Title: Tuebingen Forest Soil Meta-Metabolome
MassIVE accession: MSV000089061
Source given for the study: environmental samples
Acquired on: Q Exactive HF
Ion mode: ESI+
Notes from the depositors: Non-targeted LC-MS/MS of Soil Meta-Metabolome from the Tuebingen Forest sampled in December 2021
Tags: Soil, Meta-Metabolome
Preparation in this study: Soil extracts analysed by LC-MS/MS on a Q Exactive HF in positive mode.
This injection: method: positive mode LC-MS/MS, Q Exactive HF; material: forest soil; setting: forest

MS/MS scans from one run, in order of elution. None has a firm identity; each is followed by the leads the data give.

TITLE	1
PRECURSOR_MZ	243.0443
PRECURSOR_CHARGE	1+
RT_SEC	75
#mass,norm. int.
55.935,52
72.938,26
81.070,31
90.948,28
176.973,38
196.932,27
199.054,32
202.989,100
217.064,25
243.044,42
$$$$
Precursor loses CO2 to 199.054. Small ions: 81.070 C6H9+. No formula scored well. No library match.

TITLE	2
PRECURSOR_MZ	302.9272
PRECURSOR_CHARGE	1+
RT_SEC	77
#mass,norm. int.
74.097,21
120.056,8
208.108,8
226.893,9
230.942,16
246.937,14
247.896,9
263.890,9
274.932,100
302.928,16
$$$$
Reads as inorganic or metal-containing ion. Confidence 0.80.

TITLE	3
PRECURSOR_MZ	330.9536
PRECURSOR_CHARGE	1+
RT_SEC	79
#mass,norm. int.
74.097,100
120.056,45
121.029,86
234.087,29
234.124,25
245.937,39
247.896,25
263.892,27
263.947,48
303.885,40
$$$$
Small ions: 120.056 C6H6N3+, 74.097 C4H12N+. No formula scored well. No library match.

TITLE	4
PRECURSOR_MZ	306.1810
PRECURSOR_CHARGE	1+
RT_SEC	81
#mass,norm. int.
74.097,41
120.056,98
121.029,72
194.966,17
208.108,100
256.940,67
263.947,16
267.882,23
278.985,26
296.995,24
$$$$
Best ion formula, uncertain: C16H24N3O3+. Confidence 0.54.
Assigned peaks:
- m/z 74.097 C4H12N+
- m/z 120.056 C6H6N3+
- m/z 121.029 C7H5O2+
- m/z 208.108 C10H14N3O2+

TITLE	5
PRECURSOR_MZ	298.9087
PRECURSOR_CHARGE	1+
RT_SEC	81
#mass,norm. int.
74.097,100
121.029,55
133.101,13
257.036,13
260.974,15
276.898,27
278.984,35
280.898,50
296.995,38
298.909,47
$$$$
Precursor loses H2O to 280.898. Small ions: 74.097 C4H12N+. No formula scored well. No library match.

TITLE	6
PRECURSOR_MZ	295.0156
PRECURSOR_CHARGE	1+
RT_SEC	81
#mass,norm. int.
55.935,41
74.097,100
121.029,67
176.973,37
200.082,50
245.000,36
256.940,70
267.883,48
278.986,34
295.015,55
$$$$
Small ions: 74.097 C4H12N+. No formula scored well. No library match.

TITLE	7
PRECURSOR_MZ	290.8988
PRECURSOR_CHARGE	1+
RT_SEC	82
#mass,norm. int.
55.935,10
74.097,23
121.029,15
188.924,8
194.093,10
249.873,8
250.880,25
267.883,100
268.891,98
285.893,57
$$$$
Small ions: 74.097 C4H12N+. No formula scored well. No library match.

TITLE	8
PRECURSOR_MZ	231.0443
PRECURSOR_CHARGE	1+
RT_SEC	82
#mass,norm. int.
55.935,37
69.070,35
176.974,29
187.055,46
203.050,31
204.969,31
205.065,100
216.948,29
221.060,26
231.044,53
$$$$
Precursor loses CO to 203.050, CO2 to 187.055. Small ions: 69.070 C5H9+. No formula scored well. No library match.

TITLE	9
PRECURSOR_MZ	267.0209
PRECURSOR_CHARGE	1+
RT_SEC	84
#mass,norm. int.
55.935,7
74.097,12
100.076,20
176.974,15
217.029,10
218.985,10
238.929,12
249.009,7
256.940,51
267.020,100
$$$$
No formula scored well. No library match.

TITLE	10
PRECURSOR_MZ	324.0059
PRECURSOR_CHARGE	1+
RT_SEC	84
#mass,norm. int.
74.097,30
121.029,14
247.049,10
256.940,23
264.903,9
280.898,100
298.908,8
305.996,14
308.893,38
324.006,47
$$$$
Precursor loses H2O to 305.996. Small ions: 74.097 C4H12N+. No formula scored well. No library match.

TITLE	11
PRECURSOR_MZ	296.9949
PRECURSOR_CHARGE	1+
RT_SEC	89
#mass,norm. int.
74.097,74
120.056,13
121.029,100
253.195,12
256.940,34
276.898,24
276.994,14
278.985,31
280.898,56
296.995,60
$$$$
Precursor loses H2O to 278.985. Small ions: 74.097 C4H12N+. No formula scored well. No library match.

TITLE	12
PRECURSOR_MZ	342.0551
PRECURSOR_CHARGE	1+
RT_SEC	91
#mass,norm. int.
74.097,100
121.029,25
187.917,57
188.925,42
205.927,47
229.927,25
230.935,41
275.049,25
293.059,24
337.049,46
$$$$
Small ions: 74.097 C4H12N+. No formula scored well. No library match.

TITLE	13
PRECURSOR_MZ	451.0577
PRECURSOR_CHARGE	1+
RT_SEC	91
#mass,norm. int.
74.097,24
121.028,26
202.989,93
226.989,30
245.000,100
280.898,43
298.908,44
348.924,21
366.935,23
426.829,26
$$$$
Small ions: 74.097 C4H12N+. No formula scored well. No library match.

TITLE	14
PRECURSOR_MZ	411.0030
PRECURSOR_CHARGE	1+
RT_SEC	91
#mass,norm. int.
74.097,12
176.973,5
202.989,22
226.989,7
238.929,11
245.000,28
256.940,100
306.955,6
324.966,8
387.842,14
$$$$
Reads as inorganic or metal-containing ion. Confidence 0.80.

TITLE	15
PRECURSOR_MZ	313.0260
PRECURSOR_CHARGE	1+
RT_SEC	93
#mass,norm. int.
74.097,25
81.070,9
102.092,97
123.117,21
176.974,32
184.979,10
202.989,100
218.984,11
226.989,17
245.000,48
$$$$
Small ions: 102.092 C5H12NO+, 81.070 C6H9+, 74.097 C4H12N+. No formula scored well. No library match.

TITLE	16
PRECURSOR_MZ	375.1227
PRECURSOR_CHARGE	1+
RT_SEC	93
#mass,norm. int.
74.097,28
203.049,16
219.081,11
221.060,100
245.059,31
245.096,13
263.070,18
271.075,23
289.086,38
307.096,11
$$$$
Small ions: 74.097 C4H12N+. No formula scored well. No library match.

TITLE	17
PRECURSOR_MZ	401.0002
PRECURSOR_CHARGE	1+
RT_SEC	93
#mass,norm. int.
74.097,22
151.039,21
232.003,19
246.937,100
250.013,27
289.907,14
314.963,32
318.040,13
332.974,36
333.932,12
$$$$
Reads as inorganic or metal-containing ion. Confidence 0.80.

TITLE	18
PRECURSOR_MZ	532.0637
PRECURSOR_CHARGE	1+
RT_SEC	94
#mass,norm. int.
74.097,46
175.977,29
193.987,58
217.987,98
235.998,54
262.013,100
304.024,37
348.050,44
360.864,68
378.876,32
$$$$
Small ions: 74.097 C4H12N+. No formula scored well. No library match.

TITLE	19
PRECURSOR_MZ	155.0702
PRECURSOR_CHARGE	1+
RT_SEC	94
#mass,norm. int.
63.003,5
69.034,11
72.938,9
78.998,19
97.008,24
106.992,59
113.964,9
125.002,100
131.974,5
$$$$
Ion formula C8H11O3+; adduct and structure open. This ion alone may not settle the call. Much of the strong signal is not assigned to this ion.

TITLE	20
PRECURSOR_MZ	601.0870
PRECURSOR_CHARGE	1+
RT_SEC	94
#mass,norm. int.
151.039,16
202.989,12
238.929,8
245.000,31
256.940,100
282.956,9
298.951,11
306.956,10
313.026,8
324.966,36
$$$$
Reads as inorganic or metal-containing ion. Confidence 0.65.

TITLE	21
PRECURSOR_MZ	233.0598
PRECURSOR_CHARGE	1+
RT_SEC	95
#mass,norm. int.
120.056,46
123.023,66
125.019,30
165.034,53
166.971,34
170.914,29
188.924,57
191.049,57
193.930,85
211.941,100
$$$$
Precursor loses C2H2O to 191.049. Small ions: 120.056 C6H6N3+. No formula scored well. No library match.

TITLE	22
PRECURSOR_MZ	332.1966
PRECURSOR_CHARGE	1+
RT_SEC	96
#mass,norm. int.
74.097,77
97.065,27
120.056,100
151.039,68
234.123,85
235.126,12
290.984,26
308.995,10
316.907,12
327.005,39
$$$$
Best ion formula, uncertain: C18H26N3O3+. Confidence 0.68.
Assigned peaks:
- m/z 74.097 C4H12N+
- m/z 97.065 C6H9O+
- m/z 120.056 C6H6N3+
- m/z 151.039 C8H7O3+
- m/z 234.123 C12H16N3O2+

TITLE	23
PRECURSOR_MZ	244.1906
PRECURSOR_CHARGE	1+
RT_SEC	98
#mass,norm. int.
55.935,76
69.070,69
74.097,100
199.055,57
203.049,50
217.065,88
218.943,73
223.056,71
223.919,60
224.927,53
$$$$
Best ion formula, uncertain: C13H26NO3+. Much of the strong signal is not assigned to this ion.

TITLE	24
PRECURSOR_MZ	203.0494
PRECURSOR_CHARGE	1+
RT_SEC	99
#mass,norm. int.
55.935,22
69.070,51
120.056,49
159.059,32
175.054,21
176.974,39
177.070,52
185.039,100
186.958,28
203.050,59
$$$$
Precursor loses H2O to 185.039, CO to 175.054, CO2 to 159.059. Small ions: 69.070 C5H9+. No formula scored well. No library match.

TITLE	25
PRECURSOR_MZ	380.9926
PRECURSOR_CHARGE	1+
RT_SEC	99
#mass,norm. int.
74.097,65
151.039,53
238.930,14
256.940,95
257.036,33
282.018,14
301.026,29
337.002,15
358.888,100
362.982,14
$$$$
Precursor loses H2O to 362.982. Small ions: 151.039 C8H7O3+, 74.097 C4H12N+. No formula scored well. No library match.

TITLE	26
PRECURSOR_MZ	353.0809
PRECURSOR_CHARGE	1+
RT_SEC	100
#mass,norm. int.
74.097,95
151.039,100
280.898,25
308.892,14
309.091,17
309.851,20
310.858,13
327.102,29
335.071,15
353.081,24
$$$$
Precursor loses H2O to 335.071, CO2 to 309.091. Small ions: 151.039 C8H7O3+, 74.097 C4H12N+. No formula scored well. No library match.

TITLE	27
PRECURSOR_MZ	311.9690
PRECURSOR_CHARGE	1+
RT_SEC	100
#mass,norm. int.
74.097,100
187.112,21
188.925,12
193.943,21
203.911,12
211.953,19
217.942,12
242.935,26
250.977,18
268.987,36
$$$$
Small ions: 74.097 C4H12N+. No formula scored well. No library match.

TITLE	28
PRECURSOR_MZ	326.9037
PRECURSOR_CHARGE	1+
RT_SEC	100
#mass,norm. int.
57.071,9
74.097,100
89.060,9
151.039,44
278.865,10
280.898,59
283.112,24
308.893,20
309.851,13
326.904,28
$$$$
Reads as inorganic or metal-containing ion. This scan alone may not settle the call. Confidence 0.78.

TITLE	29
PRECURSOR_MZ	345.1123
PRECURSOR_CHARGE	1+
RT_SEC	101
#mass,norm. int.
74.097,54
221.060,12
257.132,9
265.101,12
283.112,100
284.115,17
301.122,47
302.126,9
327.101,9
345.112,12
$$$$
Precursor loses CO2 to 301.122. Small ions: 74.097 C4H12N+. No formula scored well. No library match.

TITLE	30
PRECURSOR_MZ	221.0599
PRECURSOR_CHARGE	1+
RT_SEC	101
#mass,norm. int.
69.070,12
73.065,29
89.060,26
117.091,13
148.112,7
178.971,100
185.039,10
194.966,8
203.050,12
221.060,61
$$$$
Precursor loses H2O to 203.050, 2 H2O to 185.039. Small ions: 117.091 C6H13O2+, 89.060 C4H9O2+, 69.070 C5H9+. Commonly read as 89.060 (polyethylene glycol unit), though other structures fit. No formula scored well. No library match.
